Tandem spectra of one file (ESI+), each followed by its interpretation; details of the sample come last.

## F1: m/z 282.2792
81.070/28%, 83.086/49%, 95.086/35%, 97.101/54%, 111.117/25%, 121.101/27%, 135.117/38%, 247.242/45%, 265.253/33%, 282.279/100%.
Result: Mass differences fit NH3 to 265.253, H2O + NH3 to 247.242. A weak lead: FA 18:1 amide, C18H35NO, [M+H]+. (p = 0.64). Eluted at 10 s.

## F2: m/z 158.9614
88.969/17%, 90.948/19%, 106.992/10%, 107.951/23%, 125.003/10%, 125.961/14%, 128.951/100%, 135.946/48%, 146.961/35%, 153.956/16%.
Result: Reads as inorganic or metal-containing ion. (p = 0.80). Eluted at 31 s.

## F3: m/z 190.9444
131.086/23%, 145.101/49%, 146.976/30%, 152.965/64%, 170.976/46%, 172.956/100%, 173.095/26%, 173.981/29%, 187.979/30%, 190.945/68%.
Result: Reads as inorganic or metal-containing ion. A better scan would help confirm this. (p = 0.78). Eluted at 32 s.

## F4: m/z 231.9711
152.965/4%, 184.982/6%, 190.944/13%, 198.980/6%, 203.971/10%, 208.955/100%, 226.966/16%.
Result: Reads as inorganic or metal-containing ion. (p = 0.80). Eluted at 32 s.

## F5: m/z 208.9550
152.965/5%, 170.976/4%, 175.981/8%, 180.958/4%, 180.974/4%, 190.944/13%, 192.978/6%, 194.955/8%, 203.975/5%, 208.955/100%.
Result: Reads as inorganic or metal-containing ion. (p = 0.80). Eluted at 33 s.

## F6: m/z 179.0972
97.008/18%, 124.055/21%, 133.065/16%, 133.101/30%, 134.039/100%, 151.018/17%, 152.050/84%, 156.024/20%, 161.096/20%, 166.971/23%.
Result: Mass differences fit C2H7N to 134.039. No confident formula. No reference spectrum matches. Eluted at 33 s.

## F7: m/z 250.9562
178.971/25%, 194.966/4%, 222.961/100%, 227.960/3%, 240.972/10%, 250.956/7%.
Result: Reads as inorganic or metal-containing ion. (p = 0.80). Eluted at 34 s.

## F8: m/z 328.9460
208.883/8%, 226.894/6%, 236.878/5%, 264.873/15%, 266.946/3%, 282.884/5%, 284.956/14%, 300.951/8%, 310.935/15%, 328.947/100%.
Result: Mass differences fit H2O to 310.935, CO to 300.951, CO2 to 284.956. Best ion formula, uncertain: C7H7O11P2+. Eluted at 34 s.

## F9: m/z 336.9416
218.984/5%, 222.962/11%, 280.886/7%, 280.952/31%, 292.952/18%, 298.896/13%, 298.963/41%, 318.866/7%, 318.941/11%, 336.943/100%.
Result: Reads as inorganic or metal-containing ion. (p = 0.80). Eluted at 35 s.

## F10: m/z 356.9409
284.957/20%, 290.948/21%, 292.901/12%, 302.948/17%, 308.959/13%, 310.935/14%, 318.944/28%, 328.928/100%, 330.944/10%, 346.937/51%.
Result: Reads as inorganic or metal-containing ion. (p = 0.80). Eluted at 35 s.

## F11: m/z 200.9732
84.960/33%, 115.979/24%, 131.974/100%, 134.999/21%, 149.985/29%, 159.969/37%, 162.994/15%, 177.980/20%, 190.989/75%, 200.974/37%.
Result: Likely calcium adduct ion: CaC8H3NO3+. A better scan would help confirm this. (p = 0.91). Eluted at 35 s.

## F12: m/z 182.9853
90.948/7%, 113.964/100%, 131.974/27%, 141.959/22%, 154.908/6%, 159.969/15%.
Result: Reads as inorganic or metal-containing ion. (p = 0.80). Eluted at 36 s.

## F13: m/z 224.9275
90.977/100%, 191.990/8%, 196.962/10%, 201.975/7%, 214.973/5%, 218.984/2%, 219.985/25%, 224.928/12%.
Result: Reads as inorganic or metal-containing ion. (p = 0.80). Eluted at 36 s.

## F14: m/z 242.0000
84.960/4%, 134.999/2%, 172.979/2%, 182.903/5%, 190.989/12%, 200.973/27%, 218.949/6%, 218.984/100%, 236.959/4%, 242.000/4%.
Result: Reads as inorganic or metal-containing ion. (p = 0.80). Eluted at 36 s.

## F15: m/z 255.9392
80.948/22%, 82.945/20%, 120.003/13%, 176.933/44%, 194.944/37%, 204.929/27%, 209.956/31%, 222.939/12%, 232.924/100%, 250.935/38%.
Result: Reads as inorganic or metal-containing ion. (p = 0.80). Eluted at 36 s.

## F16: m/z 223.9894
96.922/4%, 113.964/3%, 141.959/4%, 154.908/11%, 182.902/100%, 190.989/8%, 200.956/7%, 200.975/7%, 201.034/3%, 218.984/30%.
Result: Reads as inorganic or metal-containing ion. (p = 0.80). Eluted at 37 s.

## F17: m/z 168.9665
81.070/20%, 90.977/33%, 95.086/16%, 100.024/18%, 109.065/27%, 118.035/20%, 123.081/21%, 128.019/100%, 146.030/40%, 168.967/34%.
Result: No confident formula. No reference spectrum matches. Eluted at 38 s.

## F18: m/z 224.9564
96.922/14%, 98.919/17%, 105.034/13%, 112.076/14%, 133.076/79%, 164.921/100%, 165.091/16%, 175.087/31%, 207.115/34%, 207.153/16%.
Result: Reads as inorganic or metal-containing ion. A better scan would help confirm this. (p = 0.78). Eluted at 38 s.

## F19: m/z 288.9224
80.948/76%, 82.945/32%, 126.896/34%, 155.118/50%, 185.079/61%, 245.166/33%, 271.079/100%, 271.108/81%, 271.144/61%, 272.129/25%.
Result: Reads as inorganic or metal-containing ion. A better scan would help confirm this. (p = 0.77). Eluted at 38 s.

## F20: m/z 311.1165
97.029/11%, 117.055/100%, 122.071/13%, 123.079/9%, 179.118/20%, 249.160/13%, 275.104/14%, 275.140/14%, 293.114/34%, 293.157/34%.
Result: Mass differences fit HCl to 275.140. Small ions: 122.071 C6H8N3+, 117.055 C5H9O3+, 97.029 C5H5O2+. No confident formula. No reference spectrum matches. Eluted at 39 s.

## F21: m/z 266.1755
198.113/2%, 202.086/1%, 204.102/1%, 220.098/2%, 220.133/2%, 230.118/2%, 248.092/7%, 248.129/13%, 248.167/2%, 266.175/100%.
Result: Mass differences fit C2H6O to 220.133, C5H8 to 198.113. Ion formula C15H24NO3+; adduct and structure open. A better scan would help confirm this. Eluted at 41 s.

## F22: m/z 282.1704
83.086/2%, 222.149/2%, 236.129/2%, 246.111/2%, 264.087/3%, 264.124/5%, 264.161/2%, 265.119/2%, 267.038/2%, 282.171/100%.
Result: Mass differences fit H2O to 264.161, C2H6O to 236.129, C2H4O2 to 222.149. Best ion formula, uncertain: C15H24NO4+. A better scan would help confirm this. (p = 0.75). Eluted at 43 s.

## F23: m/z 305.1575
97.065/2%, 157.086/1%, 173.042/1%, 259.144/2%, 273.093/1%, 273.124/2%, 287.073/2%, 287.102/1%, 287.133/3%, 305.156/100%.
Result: Ion formula C12H26NaO7+; adduct and structure open. Another ion of the same compound would help confirm this. Eluted at 43 s.

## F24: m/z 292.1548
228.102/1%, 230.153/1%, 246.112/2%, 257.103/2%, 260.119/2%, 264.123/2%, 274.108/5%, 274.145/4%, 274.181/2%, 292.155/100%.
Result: Mass differences fit H2O to 274.145, C2H4 to 264.123. Best ion formula, uncertain: C16H22NO4+. Eluted at 43 s.

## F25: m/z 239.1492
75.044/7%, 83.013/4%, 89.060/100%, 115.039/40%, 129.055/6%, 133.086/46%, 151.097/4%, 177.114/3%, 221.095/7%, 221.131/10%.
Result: Small ions: 133.086 C6H13O3+, 89.060 C4H9O2+, 75.044 C3H7O2+. Tentative formulas, best first: C10H23O6+, score 0.69. The first would be C10H22O6 as [M+H]+. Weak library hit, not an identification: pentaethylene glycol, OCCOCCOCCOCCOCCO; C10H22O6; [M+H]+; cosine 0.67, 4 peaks. Eluted at 43 s.

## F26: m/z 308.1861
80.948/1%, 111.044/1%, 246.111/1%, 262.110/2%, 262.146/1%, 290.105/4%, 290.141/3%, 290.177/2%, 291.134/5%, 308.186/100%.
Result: Mass differences fit H2O to 290.177. Best ion formula, uncertain: C17H26NO4+. Eluted at 44 s.

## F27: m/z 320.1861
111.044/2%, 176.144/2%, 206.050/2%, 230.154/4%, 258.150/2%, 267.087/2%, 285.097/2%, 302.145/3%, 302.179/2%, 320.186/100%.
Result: Best ion formula, uncertain: C18H26NO4+. A better scan would help confirm this. (p = 0.83). Eluted at 44 s.

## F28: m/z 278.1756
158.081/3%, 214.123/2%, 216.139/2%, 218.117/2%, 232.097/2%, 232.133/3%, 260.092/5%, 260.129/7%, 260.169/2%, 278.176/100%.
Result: Mass differences fit C2H6O to 232.133. Best ion formula, uncertain: C16H24NO3+. Eluted at 44 s.

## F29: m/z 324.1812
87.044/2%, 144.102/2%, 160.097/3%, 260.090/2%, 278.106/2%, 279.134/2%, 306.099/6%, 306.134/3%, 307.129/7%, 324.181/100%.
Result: Best ion formula, uncertain: C17H26NO5+. A better scan would help confirm this. (p = 0.83). Eluted at 45 s.
Structure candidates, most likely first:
Tenulin, CC1CC2OC(=O)C3(C)C2C(OC3(C)O)C2(C)C(=O)C=CC12 as [M+NH4]+: 0.06
17-hydroxylated guignardone A, C=C(CO)C1CCC2(C)OC3=C(CC12)C(=O)C1(O)COC3C1 as [M+NH4]+: 0.05
Alloxydim, C=CCON=C(CCC)C1=C(O)C(C(=O)OC)C(C)(C)CC1=O as [M+H]+: 0.04
something else: 0.85

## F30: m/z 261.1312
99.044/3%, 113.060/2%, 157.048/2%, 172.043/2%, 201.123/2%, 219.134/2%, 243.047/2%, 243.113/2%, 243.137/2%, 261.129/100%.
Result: No confident formula. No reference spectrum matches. Eluted at 46 s.

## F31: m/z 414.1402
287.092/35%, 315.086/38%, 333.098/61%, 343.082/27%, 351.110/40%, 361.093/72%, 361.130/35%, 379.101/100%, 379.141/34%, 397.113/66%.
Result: Mass differences fit NH3 to 397.113. C18H24NO10+; most likely C18H20O10 as [M+NH4]+. No structure assigned. (p = 0.89). Eluted at 46 s.

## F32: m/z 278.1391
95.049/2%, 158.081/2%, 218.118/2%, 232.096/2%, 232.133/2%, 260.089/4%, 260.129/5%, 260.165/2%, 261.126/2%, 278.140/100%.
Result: Mass differences fit H2O to 260.129, CH2O2 to 232.133, C2H6O to 232.096, C2H4O2 to 218.118. Best ion formula, uncertain: C15H20NO4+. (p = 0.86). Eluted at 46 s.

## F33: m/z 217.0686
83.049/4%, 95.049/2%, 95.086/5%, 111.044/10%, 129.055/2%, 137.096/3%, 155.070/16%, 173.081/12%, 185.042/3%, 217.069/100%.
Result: Mass differences fit CH4O to 185.042. C7H14NaO6+; most likely C7H14O6 as [M+Na]+. No structure assigned. Eluted at 47 s.

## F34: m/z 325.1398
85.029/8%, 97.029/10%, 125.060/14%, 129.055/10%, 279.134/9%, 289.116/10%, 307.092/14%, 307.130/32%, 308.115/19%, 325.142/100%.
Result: Mass differences fit H2O to 307.130, CH2O2 to 279.134. Best ion formula, uncertain: C15H21N2O6+. (p = 0.89). Eluted at 48 s.

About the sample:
Source given for the study: environmental samples
Acquired on: Q Exactive
Study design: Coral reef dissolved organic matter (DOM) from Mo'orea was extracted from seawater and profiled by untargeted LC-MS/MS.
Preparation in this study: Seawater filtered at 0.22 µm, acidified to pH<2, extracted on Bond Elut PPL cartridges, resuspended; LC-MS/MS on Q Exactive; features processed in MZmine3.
Setting: coral reef, Mo'orea
Material: seawater DOM (PPL extract)
Method: Q Exactive LC-MS/MS, PPL extract
Data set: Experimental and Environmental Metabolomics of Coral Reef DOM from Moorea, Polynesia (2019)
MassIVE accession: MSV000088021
